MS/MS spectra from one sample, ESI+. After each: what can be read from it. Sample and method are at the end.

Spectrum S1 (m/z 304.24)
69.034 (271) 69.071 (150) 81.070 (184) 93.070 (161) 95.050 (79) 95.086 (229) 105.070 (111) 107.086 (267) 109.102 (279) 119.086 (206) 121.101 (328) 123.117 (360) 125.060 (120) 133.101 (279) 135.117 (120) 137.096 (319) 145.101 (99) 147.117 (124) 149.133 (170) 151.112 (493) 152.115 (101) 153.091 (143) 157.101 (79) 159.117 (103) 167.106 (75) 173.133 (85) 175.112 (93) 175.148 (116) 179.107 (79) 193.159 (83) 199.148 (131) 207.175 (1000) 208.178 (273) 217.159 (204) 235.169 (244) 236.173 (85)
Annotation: Small ions: 173.133 C13H17+, 159.117 C12H15+, 157.101 C12H13+, 149.133 C11H17+, 145.101 C11H13+, 119.086 C9H11+, 109.102 C8H13+, 107.086 C8H11+, 105.070 C8H9+, 95.086 C7H11+, 95.050 C6H7O+, 93.070 C7H9+, 81.070 C6H9+, 69.071 C5H9+, 69.034 C4H5O+. No confident formula. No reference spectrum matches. tR 329 s.

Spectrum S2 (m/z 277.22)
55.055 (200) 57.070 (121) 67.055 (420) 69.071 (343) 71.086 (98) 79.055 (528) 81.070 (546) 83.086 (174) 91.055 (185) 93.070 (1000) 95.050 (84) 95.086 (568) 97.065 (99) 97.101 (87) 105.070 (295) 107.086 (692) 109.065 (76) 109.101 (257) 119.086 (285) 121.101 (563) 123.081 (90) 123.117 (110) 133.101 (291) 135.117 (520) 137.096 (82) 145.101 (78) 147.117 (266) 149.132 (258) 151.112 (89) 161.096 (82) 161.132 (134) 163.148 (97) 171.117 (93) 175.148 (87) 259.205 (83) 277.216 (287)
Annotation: Small ions: 71.086 C5H11+, 69.071 C5H9+, 67.055 C5H7+, 57.070 C4H9+, 55.055 C4H7+. No confident formula. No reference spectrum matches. tR 330 s.

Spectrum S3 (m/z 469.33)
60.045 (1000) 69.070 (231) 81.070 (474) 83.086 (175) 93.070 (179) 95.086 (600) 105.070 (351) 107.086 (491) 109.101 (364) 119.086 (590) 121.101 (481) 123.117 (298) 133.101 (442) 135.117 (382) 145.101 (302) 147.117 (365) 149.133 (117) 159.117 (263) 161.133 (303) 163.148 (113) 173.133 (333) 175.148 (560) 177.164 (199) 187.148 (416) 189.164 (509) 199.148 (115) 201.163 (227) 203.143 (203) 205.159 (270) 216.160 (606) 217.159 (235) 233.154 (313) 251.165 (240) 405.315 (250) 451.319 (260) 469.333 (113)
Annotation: Small ions: 173.133 C13H17+, 163.148 C12H19+, 161.133 C12H17+, 159.117 C12H15+, 149.133 C11H17+, 145.101 C11H13+, 119.086 C9H11+, 109.101 C8H13+, 107.086 C8H11+, 105.070 C8H9+, 95.086 C7H11+, 93.070 C7H9+, 83.086 C6H11+, 81.070 C6H9+, 69.070 C5H9+, 60.045 C2H6NO+. No confident formula. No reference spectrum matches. tR 330 s.

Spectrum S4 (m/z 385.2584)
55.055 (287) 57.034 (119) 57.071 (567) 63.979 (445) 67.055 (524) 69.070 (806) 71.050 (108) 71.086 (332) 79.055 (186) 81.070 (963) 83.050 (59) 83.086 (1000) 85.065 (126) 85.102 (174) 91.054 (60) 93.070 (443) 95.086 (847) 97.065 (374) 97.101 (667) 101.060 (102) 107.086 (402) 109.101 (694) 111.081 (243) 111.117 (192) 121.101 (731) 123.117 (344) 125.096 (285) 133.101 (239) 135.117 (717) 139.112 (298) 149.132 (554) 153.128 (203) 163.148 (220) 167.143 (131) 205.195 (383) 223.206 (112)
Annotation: Small ions: 163.148 C12H19+, 149.132 C11H17+, 125.096 C8H13O+, 111.117 C8H15+, 109.101 C8H13+, 107.086 C8H11+, 101.060 C5H9O2+, 97.101 C7H13+, 97.065 C6H9O+, 95.086 C7H11+, 93.070 C7H9+, 91.054 C7H7+, 85.102 C6H13+, 85.065 C5H9O+, 83.086 C6H11+, 83.050 C5H7O+, 81.070 C6H9+, 79.055 C6H7+, 71.086 C5H11+, 71.050 C4H7O+, 69.070 C5H9+, 67.055 C5H7+, 57.071 C4H9+, 57.034 C3H5O+, 55.055 C4H7+. No confident formula. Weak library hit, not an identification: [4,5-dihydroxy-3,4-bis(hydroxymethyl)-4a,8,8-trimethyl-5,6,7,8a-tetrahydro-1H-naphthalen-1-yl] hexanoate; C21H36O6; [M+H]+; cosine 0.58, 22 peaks. tR 331 s.

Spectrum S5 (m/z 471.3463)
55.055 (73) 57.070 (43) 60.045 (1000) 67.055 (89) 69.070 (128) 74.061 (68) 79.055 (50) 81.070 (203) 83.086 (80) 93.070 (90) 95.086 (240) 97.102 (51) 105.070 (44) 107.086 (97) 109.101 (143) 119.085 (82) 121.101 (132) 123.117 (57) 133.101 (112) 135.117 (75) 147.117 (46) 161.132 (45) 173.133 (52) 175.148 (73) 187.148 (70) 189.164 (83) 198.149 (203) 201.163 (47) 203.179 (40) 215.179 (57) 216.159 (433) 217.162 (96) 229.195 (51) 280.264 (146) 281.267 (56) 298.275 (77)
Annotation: Small ions: 173.133 C13H17+, 119.085 C9H11+, 109.101 C8H13+, 107.086 C8H11+, 97.102 C7H13+, 95.086 C7H11+, 93.070 C7H9+, 83.086 C6H11+, 81.070 C6H9+, 79.055 C6H7+, 74.061 C3H8NO+, 69.070 C5H9+, 67.055 C5H7+, 60.045 C2H6NO+, 55.055 C4H7+. No confident formula. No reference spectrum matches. tR 331 s.

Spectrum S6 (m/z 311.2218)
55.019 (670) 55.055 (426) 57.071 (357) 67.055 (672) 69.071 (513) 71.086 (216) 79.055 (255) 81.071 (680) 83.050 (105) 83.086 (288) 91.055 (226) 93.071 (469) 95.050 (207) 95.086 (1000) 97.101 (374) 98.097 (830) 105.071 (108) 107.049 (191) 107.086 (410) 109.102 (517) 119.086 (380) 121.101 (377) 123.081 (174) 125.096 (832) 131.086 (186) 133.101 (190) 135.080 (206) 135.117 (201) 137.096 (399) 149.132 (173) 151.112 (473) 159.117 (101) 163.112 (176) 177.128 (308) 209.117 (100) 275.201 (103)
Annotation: Small ions: 151.112 C10H15O+, 149.132 C11H17+, 125.096 C8H13O+, 119.086 C9H11+, 109.102 C8H13+, 107.086 C8H11+, 107.049 C7H7O+, 105.071 C8H9+, 98.097 C6H12N+, 97.101 C7H13+, 95.086 C7H11+, 95.050 C6H7O+, 93.071 C7H9+, 91.055 C7H7+, 83.086 C6H11+, 83.050 C5H7O+, 81.071 C6H9+, 79.055 C6H7+, 71.086 C5H11+, 69.071 C5H9+, 67.055 C5H7+, 57.071 C4H9+, 55.055 C4H7+, 55.019 C3H3O+. No confident formula. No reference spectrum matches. tR 332 s.

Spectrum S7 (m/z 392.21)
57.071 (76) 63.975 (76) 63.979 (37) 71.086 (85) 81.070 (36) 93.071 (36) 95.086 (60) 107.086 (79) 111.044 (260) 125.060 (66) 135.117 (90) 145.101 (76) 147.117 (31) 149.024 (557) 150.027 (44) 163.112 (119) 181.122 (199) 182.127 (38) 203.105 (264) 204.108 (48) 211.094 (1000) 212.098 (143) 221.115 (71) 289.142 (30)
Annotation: Small ions: 145.101 C11H13+, 111.044 C6H7O2+, 107.086 C8H11+, 95.086 C7H11+, 71.086 C5H11+, 57.071 C4H9+. No confident formula. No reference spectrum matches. tR 332 s.

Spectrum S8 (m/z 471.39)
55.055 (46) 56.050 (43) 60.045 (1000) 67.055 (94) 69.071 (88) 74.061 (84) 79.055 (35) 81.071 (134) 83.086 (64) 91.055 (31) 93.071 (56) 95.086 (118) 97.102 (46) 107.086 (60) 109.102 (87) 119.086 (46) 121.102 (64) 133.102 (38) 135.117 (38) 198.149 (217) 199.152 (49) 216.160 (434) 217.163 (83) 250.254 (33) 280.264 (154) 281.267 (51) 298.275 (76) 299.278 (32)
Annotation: Best ion formula, uncertain: C27H52NO5+. What was isolated is the M+1 isotope of that ion. tR 332 s.

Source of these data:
Organism or sample type: Euphorbiaceae
Mass spectrometer: Q-Exactive Plus
Preparation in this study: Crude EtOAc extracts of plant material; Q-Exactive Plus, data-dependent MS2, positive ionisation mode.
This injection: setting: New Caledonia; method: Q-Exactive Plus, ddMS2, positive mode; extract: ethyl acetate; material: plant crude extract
Project: New Caledonian Euphorbiaceae part1
